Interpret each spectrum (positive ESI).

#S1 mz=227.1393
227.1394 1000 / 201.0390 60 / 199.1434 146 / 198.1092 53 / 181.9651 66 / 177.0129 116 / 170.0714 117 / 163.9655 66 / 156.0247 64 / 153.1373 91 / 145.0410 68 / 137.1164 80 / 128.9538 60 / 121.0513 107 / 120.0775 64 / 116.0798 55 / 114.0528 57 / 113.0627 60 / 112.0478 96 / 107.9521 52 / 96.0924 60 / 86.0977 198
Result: Ion formula probably C11H19N2O3+. RT 1.6 min.

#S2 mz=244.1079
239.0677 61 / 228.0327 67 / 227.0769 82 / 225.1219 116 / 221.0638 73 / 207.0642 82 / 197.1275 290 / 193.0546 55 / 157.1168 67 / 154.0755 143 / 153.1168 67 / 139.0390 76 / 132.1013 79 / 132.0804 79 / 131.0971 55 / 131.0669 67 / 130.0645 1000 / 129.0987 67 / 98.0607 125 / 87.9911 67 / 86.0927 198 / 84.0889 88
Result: Likely formula C13H13N3O2 ([M+H]+, ion C13H14N3O2+). (p = 0.84). RT 1.7 min.
Annotated peaks: 132.0804 C9H10N+ (loss of C4H4N2O2); 130.0645 C9H8N+ (loss of C4H6N2O2); 98.0607 C5H8NO+ (loss of C8H6N2O)

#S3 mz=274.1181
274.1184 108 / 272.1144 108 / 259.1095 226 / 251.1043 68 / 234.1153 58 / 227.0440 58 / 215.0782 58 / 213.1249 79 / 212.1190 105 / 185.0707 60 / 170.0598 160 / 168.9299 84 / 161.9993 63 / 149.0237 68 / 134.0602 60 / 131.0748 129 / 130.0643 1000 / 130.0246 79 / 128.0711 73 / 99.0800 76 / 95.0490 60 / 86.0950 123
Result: Likely formula C14H15N3O3 ([M+H]+, ion C14H16N3O3+). (p = 0.84). RT 1.6 min.
Annotated peaks: 212.1190 C13H14N3+ (loss of CH2O3); 185.0707 C11H9N2O+ (loss of C3H7NO2); 170.0598 C11H8NO+ (loss of C3H8N2O2); 149.0237 C8H5O3+ (loss of C6H11N3); 134.0602 C8H8NO+ (loss of C6H8N2O2); 130.0643 C9H8N+ (loss of C5H8N2O3); 130.0246 C3H4N3O3+ (loss of C11H12); 128.0711 C6H10NO2+ (loss of C8H6N2O); 99.0800 C6H11O+ (loss of C8H5N3O2); 95.0490 C6H7O+ (loss of C8H9N3O2)

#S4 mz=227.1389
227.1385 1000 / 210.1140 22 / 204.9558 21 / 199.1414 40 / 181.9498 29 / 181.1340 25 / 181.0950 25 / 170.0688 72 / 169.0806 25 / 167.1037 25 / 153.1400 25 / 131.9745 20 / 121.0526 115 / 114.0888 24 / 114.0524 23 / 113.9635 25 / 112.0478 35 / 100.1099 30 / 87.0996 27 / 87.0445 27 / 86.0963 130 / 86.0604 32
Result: Ion formula C11H19N2O3+; adduct and structure open. RT 1.7 min.

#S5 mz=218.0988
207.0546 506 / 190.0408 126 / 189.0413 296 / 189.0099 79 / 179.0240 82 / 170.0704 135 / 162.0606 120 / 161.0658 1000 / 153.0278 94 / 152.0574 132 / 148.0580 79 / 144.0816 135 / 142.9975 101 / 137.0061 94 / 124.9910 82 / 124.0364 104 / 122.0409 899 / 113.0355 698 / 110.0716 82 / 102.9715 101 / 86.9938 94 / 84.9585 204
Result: No formula scored well. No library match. RT 1.6 min.

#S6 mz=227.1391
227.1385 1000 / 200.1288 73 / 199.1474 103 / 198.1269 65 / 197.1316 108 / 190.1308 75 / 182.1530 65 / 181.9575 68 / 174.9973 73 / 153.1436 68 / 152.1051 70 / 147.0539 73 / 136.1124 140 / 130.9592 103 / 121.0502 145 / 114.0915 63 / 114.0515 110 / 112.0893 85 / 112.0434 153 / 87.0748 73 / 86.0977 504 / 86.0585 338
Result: Ion formula C11H19N2O3+; adduct and structure open. A better scan would help confirm this. RT 1.6 min.

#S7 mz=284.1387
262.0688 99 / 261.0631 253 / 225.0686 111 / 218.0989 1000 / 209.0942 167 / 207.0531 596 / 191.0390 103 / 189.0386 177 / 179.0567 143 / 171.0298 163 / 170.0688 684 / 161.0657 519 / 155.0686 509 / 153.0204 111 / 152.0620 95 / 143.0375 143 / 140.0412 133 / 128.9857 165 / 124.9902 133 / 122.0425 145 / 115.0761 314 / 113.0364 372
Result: Small ions: 115.0761 C6H11O2+. No formula scored well. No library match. RT 1.8 min.

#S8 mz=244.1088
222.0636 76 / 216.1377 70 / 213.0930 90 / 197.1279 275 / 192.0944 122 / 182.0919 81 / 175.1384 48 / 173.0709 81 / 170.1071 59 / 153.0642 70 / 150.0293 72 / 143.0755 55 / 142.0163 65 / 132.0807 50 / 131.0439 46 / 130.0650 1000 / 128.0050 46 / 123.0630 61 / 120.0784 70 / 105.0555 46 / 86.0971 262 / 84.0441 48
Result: Likely formula C13H13N3O2 ([M+H]+, ion C13H14N3O2+). A better scan would help confirm this. (p = 0.78). RT 1.7 min.
Annotated peaks: 173.0709 C10H9N2O+ (loss of C3H5NO); 153.0642 C7H9N2O2+ (loss of C6H5N); 150.0293 C6H4N3O2+ (loss of C7H10); 132.0807 C9H10N+ (loss of C4H4N2O2); 130.0650 C9H8N+ (loss of C4H6N2O2); 84.0441 C4H6NO+ (loss of C9H8N2O)

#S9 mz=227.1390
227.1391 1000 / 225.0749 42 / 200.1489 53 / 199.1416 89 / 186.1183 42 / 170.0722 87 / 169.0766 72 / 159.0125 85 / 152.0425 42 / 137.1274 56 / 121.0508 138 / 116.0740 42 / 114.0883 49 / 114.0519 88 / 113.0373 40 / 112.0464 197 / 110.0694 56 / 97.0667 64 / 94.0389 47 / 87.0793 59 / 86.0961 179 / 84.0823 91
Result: Ion formula C11H19N2O3+; adduct and structure open. A better scan would help confirm this. RT 1.7 min.

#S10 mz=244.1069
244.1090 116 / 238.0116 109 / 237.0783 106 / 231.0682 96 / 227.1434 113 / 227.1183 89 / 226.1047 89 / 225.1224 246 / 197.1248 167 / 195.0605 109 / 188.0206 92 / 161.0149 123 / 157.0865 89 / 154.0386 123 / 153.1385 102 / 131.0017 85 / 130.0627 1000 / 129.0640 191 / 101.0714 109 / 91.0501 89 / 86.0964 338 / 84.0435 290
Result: Ion formula probably C13H14N3O2+. A better scan would help confirm this. Some main peaks are unassigned, so the spectrum may be mixed. RT 1.7 min.

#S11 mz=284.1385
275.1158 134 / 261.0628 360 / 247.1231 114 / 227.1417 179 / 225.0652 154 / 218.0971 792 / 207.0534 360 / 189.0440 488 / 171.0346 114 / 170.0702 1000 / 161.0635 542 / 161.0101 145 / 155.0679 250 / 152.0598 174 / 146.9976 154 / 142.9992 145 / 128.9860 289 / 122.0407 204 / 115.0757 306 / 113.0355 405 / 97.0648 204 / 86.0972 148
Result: Precursor loses C3H9N to 225.0652. Small ions: 115.0757 C6H11O2+, 86.0972 C5H12N+. No formula scored well. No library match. RT 1.8 min.

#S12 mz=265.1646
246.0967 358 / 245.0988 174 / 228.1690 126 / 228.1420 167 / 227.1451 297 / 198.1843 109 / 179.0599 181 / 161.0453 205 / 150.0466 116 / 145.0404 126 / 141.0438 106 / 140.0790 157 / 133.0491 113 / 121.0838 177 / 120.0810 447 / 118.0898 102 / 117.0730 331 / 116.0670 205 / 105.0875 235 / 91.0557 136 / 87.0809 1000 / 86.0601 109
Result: Small ions: 120.0810 C8H10N+, 87.0809 C5H11O+, 86.0601 C4H8NO+. Possible markers: 120.0810 (phenylalanine immonium). No formula scored well. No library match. RT 1.8 min.

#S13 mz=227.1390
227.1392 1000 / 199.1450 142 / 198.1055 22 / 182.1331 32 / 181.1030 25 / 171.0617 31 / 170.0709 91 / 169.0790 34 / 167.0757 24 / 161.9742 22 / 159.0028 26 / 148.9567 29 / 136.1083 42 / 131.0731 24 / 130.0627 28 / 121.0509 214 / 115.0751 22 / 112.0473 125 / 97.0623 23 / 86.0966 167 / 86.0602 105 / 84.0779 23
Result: Likely formula C11H18N2O3 ([M+H]+, ion C11H19N2O3+). Class: Carboxylic acids and derivatives. (p = 0.78). RT 1.7 min.
Annotated peaks: 227.1392 C11H19N2O3+ (precursor); 199.1450 C10H19N2O2+ (loss of CO); 131.0731 C9H9N+•; 121.0509 C7H7NO+•; 115.0751 C6H11O2+ (loss of C5H8N2O); 86.0966 C5H12N+ (loss of C6H7NO3); 86.0602 C4H8NO+ (loss of C7H11NO2)
Ranked candidates for C11H18N2O3 [M+H]+: cyclo(L-Leu-L-4-Hyp), CC(C)CC1NC(=O)C2CC(O)CN2C1=O: 0.05; CC1(C)CC(N)C(=O)N2CC(O)CC2C1=O: 0.03; CC(C)CC1N=C(O)C2CCC(O)N2C1=O: 0.03; none of these: 0.89

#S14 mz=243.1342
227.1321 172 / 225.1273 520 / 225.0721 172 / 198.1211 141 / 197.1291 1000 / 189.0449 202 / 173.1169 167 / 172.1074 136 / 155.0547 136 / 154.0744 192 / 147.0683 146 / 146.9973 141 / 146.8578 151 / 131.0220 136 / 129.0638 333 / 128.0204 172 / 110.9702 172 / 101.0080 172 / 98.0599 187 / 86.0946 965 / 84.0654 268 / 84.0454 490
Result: Ion formula C11H19N2O4+; adduct and structure open. Some main peaks are unassigned, so the spectrum may be mixed. RT 1.8 min.

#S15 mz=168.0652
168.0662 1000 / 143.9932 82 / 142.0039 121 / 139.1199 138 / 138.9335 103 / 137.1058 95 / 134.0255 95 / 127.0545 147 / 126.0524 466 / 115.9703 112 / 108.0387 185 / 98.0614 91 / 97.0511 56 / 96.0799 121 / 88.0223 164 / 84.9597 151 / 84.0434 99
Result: Likely formula C8H9NO3 ([M+H]+, ion C8H10NO3+). Some main peaks are unassigned, so the spectrum may be mixed. RT 1.8 min.

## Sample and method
Species named by the depositors: Homo sapiens
Acquired on: maXis
Study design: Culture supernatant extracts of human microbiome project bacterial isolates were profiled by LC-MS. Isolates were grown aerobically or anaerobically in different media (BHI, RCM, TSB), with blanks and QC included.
Setting: anaerobic
Method: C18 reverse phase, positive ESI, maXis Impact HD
Extract: SPE, 100% methanol elution
Medium: reinforced clostridial medium
Strain: Propionibacterium acnes HL005PA3
Material: culture supernatant
Project: HMP cultures full set
Tags: bacteria, cultures, gut
